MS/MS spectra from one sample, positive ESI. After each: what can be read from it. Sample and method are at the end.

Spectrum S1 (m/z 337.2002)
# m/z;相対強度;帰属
93.070;6;C7H9+
95.085;5;C7H11+
97.064;4;C6H9O+
99.044;6;C5H7O2+
107.085;7;C8H11+
109.064;10;C7H9O+
111.080;21;C7H11O+
123.080;5;C8H11O+
125.095;5;C8H13O+
127.075;16;C7H11O2+
129.091;5;C7H13O2+
133.101;19;C10H13+
135.080;5;C9H11O+
149.096;100;C10H13O+
153.090;17;C9H13O2+
171.101;12;C9H15O3+
Result: Ion formula probably C19H29O5+. The call may need more than this one scan. RT 460 s.

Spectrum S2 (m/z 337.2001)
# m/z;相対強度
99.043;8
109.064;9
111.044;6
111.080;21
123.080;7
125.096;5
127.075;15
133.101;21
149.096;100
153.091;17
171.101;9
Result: Formula candidates: C19H29O5+ (87% of fragment height). Assuming C19H29O5+: assigned ions: 171.101 C9H15O3+, 153.091 C9H13O2+, 149.096 C10H13O+, 133.101 C10H13+, 127.075 C7H11O2+, 125.096 C8H13O+, 123.080 C8H11O+, 111.080 C7H11O+, 111.044 C6H7O2+, 109.064 C7H9O+, 99.043 C5H7O2+. RT 469 s.

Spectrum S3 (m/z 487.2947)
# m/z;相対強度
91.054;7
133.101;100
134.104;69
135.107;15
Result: Small ions: 133.101 C10H13+, 91.054 C7H7+. Formula candidates: C31H39N2O3+ (88% of fragment height). RT 467 s.

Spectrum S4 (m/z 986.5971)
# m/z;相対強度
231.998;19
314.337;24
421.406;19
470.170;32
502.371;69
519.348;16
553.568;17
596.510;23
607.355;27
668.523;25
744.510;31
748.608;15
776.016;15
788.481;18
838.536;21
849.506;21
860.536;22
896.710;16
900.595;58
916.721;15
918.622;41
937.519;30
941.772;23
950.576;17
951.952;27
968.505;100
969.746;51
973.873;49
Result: Precursor loses 2 H2O to 950.576, C3H2O3 to 900.595. RT 467 s.

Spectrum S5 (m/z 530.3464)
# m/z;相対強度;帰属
111.080;7;C7H11O+
127.075;6;C7H11O2+
133.101;100;C10H13+
149.096;29;C10H13O+
153.091;13;C9H13O2+
171.101;35;C9H15O3+
189.112;21;C9H17O4+
Result: Likely formula C31H44O6 ([M+NH4]+, ion C31H48NO6+). RT 465 s.

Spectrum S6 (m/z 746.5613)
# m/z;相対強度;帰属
97.101;4;C7H13+
117.091;13;C6H13O2+
131.070;4;C6H11O3+
133.086;100;C6H13O3+
177.112;29;C8H17O4+
208.085;9;
217.158;13;C15H21O+
262.122;8;C18H16NO+
282.129;11;
356.174;9;
523.235;13;
Result: [M+NH4]+ of C37H76O13; a weak lead is CCCCCCCCCCCCCOCCOCCOCCOCCOCCOCCOCCOCCOCCOCCOCCOCCO or something close to it. Likely class: Organooxygen compounds. RT 460 s.
Structure candidates for C37H76O13 [M+NH4]+, most likely first: CCCCCCCCCCCCCOCCOCCOCCOCCOCCOCCOCCOCCOCCOCCOCCOCCO, p=35%; CC(C)CCCCCCCCCCOCCOCCOCCOCCOCCOCCOCCOCCOCCOCCOCCOCCO, p=6%; none of these, p=59%

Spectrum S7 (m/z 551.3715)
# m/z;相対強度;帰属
221.080;8;C12H13O4+
277.143;9;C16H21O4+
283.132;6;C18H19O3+
301.143;6;C18H21O4+
339.194;10;C22H27O3+
341.174;42;C21H25O4+
357.205;12;C22H29O4+
359.184;100;C21H27O5+
397.236;4;C25H33O4+
409.237;5;C26H33O4+
Result: Likely formula C35H50O5 ([M+H]+, ion C35H51O5+). Likely class: Prenol lipids. RT 473 s.

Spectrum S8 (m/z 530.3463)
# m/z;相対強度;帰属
111.080;7;C7H11O+
127.075;6;C7H11O2+
133.101;100;C10H13+
147.080;4;C10H11O+
149.096;30;C10H13O+
153.091;13;C9H13O2+
171.101;36;C9H15O3+
189.112;23;C9H17O4+
Result: Likely formula C31H44O6 ([M+NH4]+, ion C31H48NO6+). RT 456 s.

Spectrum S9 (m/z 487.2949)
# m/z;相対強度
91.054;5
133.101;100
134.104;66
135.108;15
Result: Small ions: 133.101 C10H13+, 91.054 C7H7+. Formula candidates: C31H39N2O3+ (84% of fragment height). RT 458 s.

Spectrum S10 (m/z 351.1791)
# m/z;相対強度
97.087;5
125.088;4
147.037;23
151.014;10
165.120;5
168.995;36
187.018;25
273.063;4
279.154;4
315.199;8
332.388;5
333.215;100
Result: Ion formula C19H27O6+; adduct and structure open. This scan alone may not settle the call. Much of the strong signal is not assigned to this ion. RT 473 s.

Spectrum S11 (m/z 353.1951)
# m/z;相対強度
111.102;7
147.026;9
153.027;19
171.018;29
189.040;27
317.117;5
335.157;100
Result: Ion formula C19H29O6+; adduct and structure open. This scan alone may not settle the call. Much of the strong signal is not assigned to this ion. RT 471 s.

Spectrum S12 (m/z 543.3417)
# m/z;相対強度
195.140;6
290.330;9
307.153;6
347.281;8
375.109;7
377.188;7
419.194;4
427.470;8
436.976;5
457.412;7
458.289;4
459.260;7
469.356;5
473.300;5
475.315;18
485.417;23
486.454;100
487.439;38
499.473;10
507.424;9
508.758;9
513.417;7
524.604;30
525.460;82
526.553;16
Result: Ion formula probably C31H47N2O6+. This scan alone may not settle the call. Much of the strong signal is not assigned to this ion. RT 459 s.

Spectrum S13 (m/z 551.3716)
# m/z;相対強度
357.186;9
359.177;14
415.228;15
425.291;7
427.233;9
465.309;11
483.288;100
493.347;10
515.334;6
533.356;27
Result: Ion formula probably C35H51O5+. This scan alone may not settle the call. Much of the strong signal is not assigned to this ion. RT 463 s.

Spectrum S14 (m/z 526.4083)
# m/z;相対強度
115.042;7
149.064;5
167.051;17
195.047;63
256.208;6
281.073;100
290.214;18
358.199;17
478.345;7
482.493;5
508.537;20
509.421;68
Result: Ion formula C30H56NO6+; adduct and structure open. This scan alone may not settle the call. Much of the strong signal is not assigned to this ion. RT 463 s.

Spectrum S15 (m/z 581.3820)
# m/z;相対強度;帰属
133.101;8;C10H13+
135.117;8;C10H15+
147.117;8;C11H15+
179.034;14;C9H7O4+
203.179;7;C15H23+
217.086;8;C13H13O3+
235.096;11;C13H15O4+
251.091;100;C13H15O5+
289.143;14;C17H21O4+
291.122;9;C16H19O5+
291.158;13;C17H23O4+
293.138;12;C16H21O5+
305.138;6;C17H21O5+
307.153;26;C17H23O5+
309.133;41;C16H21O6+
341.174;7;C21H25O4+
343.190;6;C21H27O4+
355.190;16;C22H27O4+
359.185;12;C21H27O5+
371.184;23;C22H27O5+
373.200;11;C22H29O5+
389.195;39;C22H29O6+
409.237;6;C26H33O4+
427.247;12;C26H35O5+
441.263;10;C27H37O5+
495.310;10;C31H43O5+ (C5H10O lost)
509.326;10;C32H45O5+ (C4H8O lost)
513.320;19;C31H45O6+ (C5H8 lost)
Result: Ion formula probably C36H53O6+. RT 471 s.

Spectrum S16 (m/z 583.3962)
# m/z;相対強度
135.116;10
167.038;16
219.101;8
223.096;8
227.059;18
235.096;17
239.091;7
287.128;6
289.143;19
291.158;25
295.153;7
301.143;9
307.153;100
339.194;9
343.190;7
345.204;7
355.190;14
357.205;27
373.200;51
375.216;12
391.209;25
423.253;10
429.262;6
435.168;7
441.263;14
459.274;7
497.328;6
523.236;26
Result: Small ions: 135.116 C10H15+. Formula candidates: C36H55O6+ (84% of fragment height). RT 473 s.

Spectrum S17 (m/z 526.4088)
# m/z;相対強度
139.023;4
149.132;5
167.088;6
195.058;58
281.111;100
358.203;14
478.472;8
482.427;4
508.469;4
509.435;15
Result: Ion formula C30H56NO6+; adduct and structure open. This scan alone may not settle the call. Much of the strong signal is not assigned to this ion. RT 472 s.

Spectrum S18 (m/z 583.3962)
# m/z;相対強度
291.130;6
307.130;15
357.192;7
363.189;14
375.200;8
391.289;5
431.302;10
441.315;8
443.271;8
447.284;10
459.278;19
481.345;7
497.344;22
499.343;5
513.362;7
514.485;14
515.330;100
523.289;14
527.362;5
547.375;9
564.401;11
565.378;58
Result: Ion formula probably C36H55O6+. Much of the strong signal is not assigned to this ion. RT 473 s.

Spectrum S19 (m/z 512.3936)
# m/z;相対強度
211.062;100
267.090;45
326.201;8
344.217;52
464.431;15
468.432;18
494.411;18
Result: Ion formula probably C29H54NO6+. This scan alone may not settle the call. RT 478 s.

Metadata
Source given for the study: soil microbial community
MS platform: LTQ Orbitrap Velos Pro
Sample: treatment: rewetting with water to 19% gravimetric water; time: 10 min after wet-up; method: LC-MS/MS positive mode, reversed-phase lipidomics; material: arid grassland soil
Project: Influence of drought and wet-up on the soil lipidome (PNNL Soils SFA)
